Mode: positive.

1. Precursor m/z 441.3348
123.0446 5 C7H7O2+
133.1005 4 C10H13+
135.1145 5
137.0949 5
147.1142 5
149.0942 4 C8H14NaO+
149.1336 10 C11H17+
158.0342 5 C8H7NaO2+•
165.0920 15 C10H13O2+
173.1330 5 C13H17+
237.1110 4
439.2314 5
439.3240 8
441.3340 100 C27H46NaO3+ (precursor)
Call: Tentative composition C27H46NaO3+. Eluted at 8.9 min.
Ranked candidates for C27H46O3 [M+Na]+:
  7alpha,25-dihydroxycholesterol, CC(CCCC(C)(C)O)C1CCC2C3C(O)C=C4CC(O)CCC4(C)C3CCC12C 13%
  cholestan-6-oxo-3,5-diol (LMST01010126), CC(C)CCCC(C)C1CCC2C3CC(=O)C4(O)CC(O)CCC4(C)C3CCC12C 4%
  CC(C)CCCC(C)C1CCC2C3C(C)CC(=O)C(C)(CCC(=O)O)C3CCC12C 4%
  other 79%

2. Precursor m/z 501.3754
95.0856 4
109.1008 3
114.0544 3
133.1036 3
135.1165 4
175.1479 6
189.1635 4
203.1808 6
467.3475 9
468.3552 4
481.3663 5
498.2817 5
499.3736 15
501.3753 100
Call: Low-mass fragments fit 135.1165 C10H15+, 114.0544 C5H8NO2+, 109.1008 C8H13+, 95.0856 C7H11+. Eluted at 8.6 min.

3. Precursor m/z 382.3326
100.0759 100 C5H10NO+
101.0602 6 C5H9O2+
101.0793 10
107.0855 4 C8H11+
109.1026 5
118.0859 10 C5H12NO2+
264.2740 5
305.9678 6
338.3780 6
363.3155 4
366.3746 10
Call: A weak lead: FA 18:1 amide of valine, C23H43NO3, [M+H]+. Eluted at 8.4 min.

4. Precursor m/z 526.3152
88.0386 10 C3H6NO2+
98.9839 6 H4O4P+
155.0114 14 C3H8O5P+
173.0204 10 C3H10O6P+
184.0735 92 C5H15NO4P+
185.0748 5
341.3058 100 C21H41O3+
342.3112 21
354.3034 10
421.2689 5
Call: A weak lead: LPS 18:0, C24H48NO9P, [M+H]+. Eluted at 7.5 min.

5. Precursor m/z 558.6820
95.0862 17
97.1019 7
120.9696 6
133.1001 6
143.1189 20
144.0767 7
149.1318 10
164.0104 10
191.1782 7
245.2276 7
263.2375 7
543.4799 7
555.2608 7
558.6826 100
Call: Low-mass fragments fit 144.0767 C5H10N3O2+, 97.1019 C7H13+, 95.0862 C7H11+. Eluted at 8.8 min.

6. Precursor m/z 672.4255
122.0594 7 C7H8NO+
133.1021 6 C10H13+
147.1170 9 C11H15+
149.1321 6 C11H17+
220.0366 100 C7H11NO5P+
221.0419 10
250.0464 9
268.0570 36
286.0690 47 C8H17NO8P+
287.0739 7
304.0798 37 C8H19NO9P+
345.2361 7
369.3516 24 C27H45+
669.3893 5
Call: Tentative composition C35H63NO9P+. Eluted at 7.9 min.

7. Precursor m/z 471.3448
109.1010 5 C8H13+
121.1012 3 C9H13+
136.0642 2
137.0606 3 C8H9O2+
177.1635 3 C13H21+
321.2784 10 C21H37O2+
322.2814 3
343.2224 5
468.3725 3
469.2926 3
469.3397 3
469.3959 3
471.3448 100 C28H48NaO4+ (precursor)
Call: Tentative composition C28H48NaO4+. A better scan would help confirm this. Eluted at 8.1 min.

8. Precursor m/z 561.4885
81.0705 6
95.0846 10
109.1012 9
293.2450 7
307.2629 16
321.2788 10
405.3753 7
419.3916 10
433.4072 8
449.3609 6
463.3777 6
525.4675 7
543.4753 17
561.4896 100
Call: Tentative composition C36H65O4+. The call may need more than this one scan. Eluted at 7.5 min.

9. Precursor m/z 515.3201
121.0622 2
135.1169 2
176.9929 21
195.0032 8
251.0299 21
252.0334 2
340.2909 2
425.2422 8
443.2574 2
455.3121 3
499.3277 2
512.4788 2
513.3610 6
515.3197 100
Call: Low-mass fragments fit 135.1169 C10H15+. Eluted at 7.6 min.

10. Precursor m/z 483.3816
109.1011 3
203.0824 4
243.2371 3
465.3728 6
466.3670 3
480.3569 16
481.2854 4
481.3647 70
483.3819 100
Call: Ion formula C30H52NaO3+; adduct and structure open. Eluted at 8.5 min.

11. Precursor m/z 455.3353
93.0699 3 C7H9+
115.0370 13 C3H8NaO3+
137.0606 3 C8H9O2+
147.1152 4
149.0941 3 C8H14NaO+
159.1166 2 C12H15+
189.1631 2 C14H21+
321.2109 3
340.2225 3
357.2320 5
452.3226 3
453.3057 8
453.7931 4
455.3353 100 C24H48NaO6+ (precursor)
Call: Tentative composition C24H48NaO6+. Eluted at 7.8 min.

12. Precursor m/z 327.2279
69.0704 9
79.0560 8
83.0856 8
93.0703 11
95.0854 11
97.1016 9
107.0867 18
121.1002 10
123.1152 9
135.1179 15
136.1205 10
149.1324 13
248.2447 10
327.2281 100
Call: Low-mass fragments fit 149.1324 C11H17+, 97.1016 C7H13+, 95.0854 C7H11+, 93.0703 C7H9+, 83.0856 C6H11+, 69.0704 C5H9+. Eluted at 9.1 min.

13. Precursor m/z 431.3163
121.1016 12 C9H13+
133.1024 11
147.1177 21 C11H15+
157.1011 26 C12H13+
159.1167 24 C12H15+
161.1344 18
253.1946 74 C19H25+
254.1988 20
255.2096 67
271.2060 100 C19H27O+
272.2100 14
273.2213 52 C19H29O+
413.3074 17 C27H41O3+
415.3231 12
Call: Likely formula C27H42O4 ([M+H]+, ion C27H43O4+). Class: Steroids and steroid derivatives. Eluted at 7.3 min.
Ranked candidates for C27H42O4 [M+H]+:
  Isonarthogenin, CC1C2C(CC3C4CC=C5CC(O)CCC5(C)C4CCC32C)OC12CCC(CO)CO2 5%
  CC1C2C(CC3C4CCC5CC(O)CCC5(C)C4C=CC32C)OC12CCC(C)(O)CO2 5%
  CC(C=O)CCC1(O)OC2CC3C4CC=C5CC(O)CCC5(C)C4CCC3(C)C2C1C 4%
  Nuatigenin, CC1C2C(CC3C4CC=C5CC(O)CCC5(C)C4CCC32C)OC12CCC(C)(CO)O2 3%
  CC(CCC1OC2CC3C4CC=C5CC(O)CCC5(C)C4CCC3(C)C2C1C)C(=O)O 3%
  other 80%

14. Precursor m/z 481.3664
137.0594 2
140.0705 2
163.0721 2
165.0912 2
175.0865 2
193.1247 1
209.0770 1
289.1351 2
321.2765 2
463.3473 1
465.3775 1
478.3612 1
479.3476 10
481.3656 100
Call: Tentative composition C30H50NaO3+. This ion alone may not settle the call. Eluted at 8.3 min.

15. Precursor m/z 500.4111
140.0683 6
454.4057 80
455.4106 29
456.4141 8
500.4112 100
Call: Precursor loses CH2O2 to 454.4057. Tentative formulas, best first: C32H54NO3+, score 0.97. Top candidate: [M+H]+ of C32H53NO3. Eluted at 8.7 min.

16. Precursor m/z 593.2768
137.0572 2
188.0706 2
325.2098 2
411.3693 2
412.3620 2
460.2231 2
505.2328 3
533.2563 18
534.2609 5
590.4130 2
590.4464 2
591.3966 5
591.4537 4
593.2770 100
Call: Tentative composition C35H37N4O5+. Eluted at 8.9 min.

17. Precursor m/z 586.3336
98.0598 5 C5H8NO+
122.0592 11
140.0713 35 C7H10NO2+
158.0813 37 C7H12NO3+
176.0934 18
220.0374 9 C7H11NO5P+
294.0786 6
313.2745 100 C19H37O3+
314.2764 22
514.2892 8
515.2908 7
532.3000 24
533.3015 8
558.0226 6
Call: Likely formula C26H52NO11P ([M+H]+, ion C26H53NO11P+). Eluted at 6.9 min.

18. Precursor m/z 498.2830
86.0966 5 C5H12N+
88.0398 5 C3H6NO2+
98.9842 4 H4O4P+
125.0001 5 C2H6O4P+
155.0099 10 C3H8O5P+
173.0219 4 C3H10O6P+
184.0734 100 C5H15NO4P+
185.0768 5
313.2738 52 C19H37O3+
314.2776 11
326.2686 7 C19H36NO3+
Call: A weak lead: LPS 16:0, C22H44NO9P, [M+H]+. Eluted at 6.9 min.

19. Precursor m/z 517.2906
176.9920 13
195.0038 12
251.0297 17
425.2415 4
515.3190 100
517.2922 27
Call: Tentative composition C24H47NaO8P+. Eluted at 7.6 min.

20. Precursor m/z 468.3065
95.0857 9 C7H11+
98.9851 12 H4O4P+
109.1018 6 C8H13+
130.0856 7 C6H12NO2+
133.1020 6 C10H13+
149.0961 7 C10H13O+
149.1297 5
155.0099 39 C3H8O5P+
189.1264 5
205.1598 6 C14H21O+
296.2954 18 C19H38NO+
313.2732 30 C19H37O3+
327.2902 100 C20H39O3+
328.2947 21
Call: Ion formula C22H47NO7P+; adduct and structure open. A better scan would help confirm this. Eluted at 7.2 min.

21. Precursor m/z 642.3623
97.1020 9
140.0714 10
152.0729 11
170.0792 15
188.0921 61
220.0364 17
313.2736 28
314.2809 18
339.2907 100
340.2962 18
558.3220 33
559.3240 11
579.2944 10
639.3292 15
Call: Low-mass fragments fit 140.0714 C7H10NO2+, 97.1020 C7H13+. Eluted at 7.0 min.

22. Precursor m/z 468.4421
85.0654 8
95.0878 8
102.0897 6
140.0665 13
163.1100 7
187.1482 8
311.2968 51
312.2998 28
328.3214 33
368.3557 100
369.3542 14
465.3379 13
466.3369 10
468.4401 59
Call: Ion formula C29H58NO3+; adduct and structure open. A better scan would help confirm this. Eluted at 8.5 min.

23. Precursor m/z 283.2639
69.0699 54 C5H9+
81.0706 50 C6H9+
83.0858 56 C6H11+
93.0704 88 C7H9+
95.0860 84 C7H11+
97.0644 66 C6H9O+
97.1012 55 C7H13+
107.0861 92 C8H11+
109.1010 54 C8H13+
111.0806 37 C7H11O+
121.1010 89 C9H13+
135.1167 100 C10H15+
149.1329 81 C11H17+
163.1483 39
Call: Likely formula C18H34O2 ([M+H]+, ion C18H35O2+). Class: Fatty Acyls. Eluted at 9.1 min.

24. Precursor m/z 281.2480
81.0701 58 C6H9+
83.0857 27 C6H11+
93.0701 42 C7H9+
95.0857 100 C7H11+
97.1014 30 C7H13+
105.0704 40 C8H9+
107.0851 42 C8H11+
109.1001 43
119.0848 36 C9H11+
121.1013 31 C9H13+
133.1011 50 C10H13+
147.1175 45 C11H15+
149.1328 29 C11H17+
161.1319 40
Call: A weak lead: FA 18:1;O, C18H34O3, [M+H-H2O]+. Eluted at 8.6 min.

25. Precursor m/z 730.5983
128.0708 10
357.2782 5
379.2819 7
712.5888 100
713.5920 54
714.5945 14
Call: Precursor loses H2O to 712.5888. Low-mass fragments fit 128.0708 C6H10NO2+. Eluted at 8.7 min.

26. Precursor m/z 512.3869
81.0705 5 C6H9+
95.0857 4 C7H11+
135.1164 9 C10H15+
137.1329 5 C10H17+
142.0261 100 C2H9NO4P+
147.1158 9
149.1328 5 C11H17+
151.0763 6
161.1329 8 C12H17+
175.1486 7 C13H19+
369.3541 18
453.2184 4
509.2784 48
510.2842 27
Call: Likely formula C29H54NO4P ([M+H]+, ion C29H55NO4P+). Class: Steroids and steroid derivatives. A better scan would help confirm this. Eluted at 8.3 min.
Ranked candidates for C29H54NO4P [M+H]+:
  CC(C)CCCC(C)C1CCC2C3CCC4CC(OP(=O)(O)OCCN)CCC4(C)C3CCC12C (in silico) 12%
  other 88%

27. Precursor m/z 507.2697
176.9919 38 C3H7NaO5P+
195.0031 100 C3H9NaO6P+
269.0381 18
313.2742 78 C19H37O3+
314.2770 17
415.2224 23 C19H37NaO6P+
433.2303 13
452.2226 7
467.3499 26
468.3537 8
489.2655 9
504.3603 14
505.2542 6
507.2693 86 C22H45NaO9P+ (precursor)
Call: Probably LPG 16:0, C22H45O9P, as [M+Na]+. Eluted at 7.2 min.

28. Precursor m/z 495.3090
98.9843 32 H4O4P+
155.0104 100 C3H8O5P+
156.0132 4
173.0211 10 C3H10O6P+
229.0478 4 C6H14O7P+
Call: Likely formula C24H47O8P ([M+H]+, ion C24H48O8P+). Class: Glycerophospholipids. Eluted at 7.6 min.

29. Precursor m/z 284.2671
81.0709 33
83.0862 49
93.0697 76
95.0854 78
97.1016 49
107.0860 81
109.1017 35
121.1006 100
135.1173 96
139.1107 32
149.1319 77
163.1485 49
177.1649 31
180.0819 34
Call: Likely formula C18H34O2 ([M+H]+, ion C18H35O2+). The selected precursor is its M+1 isotope peak. Eluted at 7.7 min.

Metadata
Source: Homo sapiens
Mass spectrometer: maXis
Study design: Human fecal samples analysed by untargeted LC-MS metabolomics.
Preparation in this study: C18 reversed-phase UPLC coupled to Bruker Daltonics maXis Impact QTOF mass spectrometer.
Material: feces
Method: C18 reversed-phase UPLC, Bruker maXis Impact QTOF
Data set: ONR - Human- QTOF
Keywords: human, fecal
